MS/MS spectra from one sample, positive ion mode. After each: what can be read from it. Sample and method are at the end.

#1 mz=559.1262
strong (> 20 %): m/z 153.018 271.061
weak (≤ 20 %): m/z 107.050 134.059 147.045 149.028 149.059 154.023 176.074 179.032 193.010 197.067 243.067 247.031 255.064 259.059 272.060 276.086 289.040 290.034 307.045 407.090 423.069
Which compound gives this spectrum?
Likely formula C30H22O11 ([M+H]+, ion C30H23O11+). Retention 161 s.
Annotated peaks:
- m/z 107.050 C7H7O+
- m/z 147.045 C9H7O2+
- m/z 149.059 C9H9O2+
- m/z 153.018 C7H5O4+
- m/z 243.067 C14H11O4+
- m/z 271.061 C15H11O5+
- m/z 307.045 C14H11O8+

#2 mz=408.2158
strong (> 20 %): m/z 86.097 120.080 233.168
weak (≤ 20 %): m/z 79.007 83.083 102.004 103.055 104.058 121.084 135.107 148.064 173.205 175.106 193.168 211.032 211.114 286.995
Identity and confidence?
Likely formula C20H29N3O6 ([M+H]+, ion C20H30N3O6+). Retention 124 s.
Candidates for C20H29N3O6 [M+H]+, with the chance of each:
- Leu-Phe-Glu, CC(C)CC(N)C(=O)NC(Cc1ccccc1)C(=O)NC(CCC(=O)O)C(=O)O: 28%
- Ile-Phe-Glu, CCC(C)C(N)C(=O)NC(Cc1ccccc1)C(=O)NC(CCC(=O)O)C(=O)O: 17%
- not listed: 55%
Annotated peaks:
- m/z 86.097 C5H12N+
- m/z 103.055 C8H7+
- m/z 120.080 C8H10N+
- m/z 211.114 C15H15O+
- m/z 233.168 C14H21N2O+

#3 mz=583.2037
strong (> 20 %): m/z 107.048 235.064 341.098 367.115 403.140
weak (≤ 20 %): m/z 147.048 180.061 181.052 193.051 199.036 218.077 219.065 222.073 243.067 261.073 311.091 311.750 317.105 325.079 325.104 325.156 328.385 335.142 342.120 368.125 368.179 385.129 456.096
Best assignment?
Tentatively naringin dihydrochalcone, CC1OC(OC2C(Oc3cc(O)c(C(=O)CCc4ccc(O)cc4)c(O)c3)OC(CO)C(O)C2O)C(O)C(O)C1O or a related isomer (C27H34O14, [M+H]+). Retention 135 s.
Candidates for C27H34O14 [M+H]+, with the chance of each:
- naringin dihydrochalcone, CC1OC(OC2C(Oc3cc(O)c(C(=O)CCc4ccc(O)cc4)c(O)c3)OC(CO)C(O)C2O)C(O)C(O)C1O: 28%
- not listed: 72%
Annotated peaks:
- m/z 107.048 C7H7O+
- m/z 181.052 C9H9O4+
- m/z 193.051 C10H9O4+
- m/z 219.065 C12H11O4+
- m/z 243.067 C14H11O4+
- m/z 261.073 C14H13O5+
- m/z 311.091 C18H15O5+
- m/z 325.079 C11H17O11+
- m/z 325.104 C19H17O5+
- m/z 325.156 C24H21O+
- m/z 341.098 C19H17O6+
- m/z 385.129 C21H21O7+
- m/z 403.140 C21H23O8+

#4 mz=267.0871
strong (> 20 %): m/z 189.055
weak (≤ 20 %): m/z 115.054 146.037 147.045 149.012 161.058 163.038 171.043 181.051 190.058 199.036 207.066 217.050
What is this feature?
Likely formula C13H14O6 ([M+H]+, ion C13H15O6+). Retention 119 s.
Candidates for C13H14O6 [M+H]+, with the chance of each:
- Ruakuric acid, COC1CC(C(=O)O)Oc2ccc(C(C)=O)c(O)c21: 16%
- not listed: 84%
Annotated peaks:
- m/z 147.045 C9H7O2+
- m/z 161.058 C10H9O2+
- m/z 163.038 C9H7O3+
- m/z 171.043 C11H7O2+ (loss of C2H8O4)
- m/z 181.051 C9H9O4+ (loss of C4H6O2)
- m/z 189.055 C11H9O3+ (loss of C2H6O3)
- m/z 217.050 C12H9O4+ (loss of CH6O2)

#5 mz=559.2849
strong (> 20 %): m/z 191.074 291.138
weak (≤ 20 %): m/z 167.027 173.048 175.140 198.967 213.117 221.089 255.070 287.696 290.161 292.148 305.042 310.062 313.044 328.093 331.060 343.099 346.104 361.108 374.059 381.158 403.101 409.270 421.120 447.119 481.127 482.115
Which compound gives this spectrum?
Tentative composition C36H40NaO4+. This ion alone may not settle the call. Retention 192 s.
Annotated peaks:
- m/z 313.044 C18H10NaO4+
- m/z 343.099 C22H15O4+

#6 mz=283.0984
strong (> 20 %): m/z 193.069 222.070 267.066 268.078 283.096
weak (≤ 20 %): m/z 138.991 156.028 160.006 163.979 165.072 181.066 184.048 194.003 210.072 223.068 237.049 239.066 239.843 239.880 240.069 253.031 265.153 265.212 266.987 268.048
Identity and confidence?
Likely formula C17H14O4 ([M+H]+, ion C17H15O4+). Retention 165 s.

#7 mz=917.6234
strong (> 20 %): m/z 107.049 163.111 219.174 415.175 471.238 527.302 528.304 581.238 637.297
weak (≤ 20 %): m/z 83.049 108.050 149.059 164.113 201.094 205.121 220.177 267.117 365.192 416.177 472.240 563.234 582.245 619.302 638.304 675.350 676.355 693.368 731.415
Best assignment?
[M+H]+ of C56H84O10, probably CC(C)(C)c1cc(CCC(=O)OCC(CO)(COC(=O)CCc2cc(C(C)(C)C)c(O)c(C(C)(C)C)c2)COC(=O)CCc2cc(C(C)(C)C)c(O)c(C(C)(C)C)c2)cc(C(C)(C)C)c1O. Retention 324 s.
Candidates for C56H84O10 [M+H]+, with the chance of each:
- CC(C)(C)c1cc(CCC(=O)OCC(CO)(COC(=O)CCc2cc(C(C)(C)C)c(O)c(C(C)(C)C)c2)COC(=O)CCc2cc(C(C)(C)C)c(O)c(C(C)(C)C)c2)cc(C(C)(C)C)c1O: 73%
- not listed: 27%
Annotated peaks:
- m/z 83.049 C5H7O+
- m/z 107.049 C7H7O+ hydroxybenzyl
- m/z 149.059 C9H9O2+
- m/z 163.111 C11H15O+
- m/z 205.121 C13H17O2+
- m/z 219.174 C15H23O+
- m/z 267.117 C21H15+
- m/z 415.175 C23H27O7+
- m/z 471.238 C27H35O7+
- m/z 527.302 C31H43O7+
- m/z 563.234 C32H35O9+
- m/z 581.238 C32H37O10+
- m/z 637.297 C36H45O10+
- m/z 675.350 C40H51O9+
- m/z 693.368 C40H53O10+
- m/z 731.415 C44H59O9+

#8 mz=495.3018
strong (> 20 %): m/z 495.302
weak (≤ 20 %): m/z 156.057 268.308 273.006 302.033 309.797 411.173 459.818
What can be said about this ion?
Tentative composition C29H45NaO3P+. This ion alone may not settle the call. Retention 313 s.

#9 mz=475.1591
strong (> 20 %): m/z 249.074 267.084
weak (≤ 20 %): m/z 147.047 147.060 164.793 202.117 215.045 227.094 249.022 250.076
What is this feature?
Tentative composition C22H28NaO10+. Retention 117 s.
Annotated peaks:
- m/z 227.094 C11H15O5+

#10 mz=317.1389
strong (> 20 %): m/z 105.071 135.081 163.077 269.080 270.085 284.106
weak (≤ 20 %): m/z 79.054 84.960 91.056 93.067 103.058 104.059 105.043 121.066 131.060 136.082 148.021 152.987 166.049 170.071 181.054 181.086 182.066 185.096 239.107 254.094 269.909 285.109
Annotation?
Tentative composition C18H21O5+. Retention 192 s.
Annotated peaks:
- m/z 91.056 C7H7+
- m/z 105.071 C8H9+
- m/z 121.066 C8H9O+
- m/z 135.081 C9H11O+
- m/z 163.077 C10H11O2+
- m/z 181.086 C10H13O3+
- m/z 185.096 C13H13O+
- m/z 239.107 C16H15O2+ (loss of C2H6O3)
- m/z 269.080 C16H13O4+ (loss of C2H8O)

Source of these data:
MS platform: Maxis II HD Bruker q-TOF
Material: 4,8-dihydroxy-3,7,8-trimethyl-5,7-dihydropyrano[4,3-b]pyran-2-one
Run type: standard
Project: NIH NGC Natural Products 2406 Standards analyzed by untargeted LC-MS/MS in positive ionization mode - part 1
Keywords: Natural Products, NIH, Standards, Spectral libraries, Pure compounds
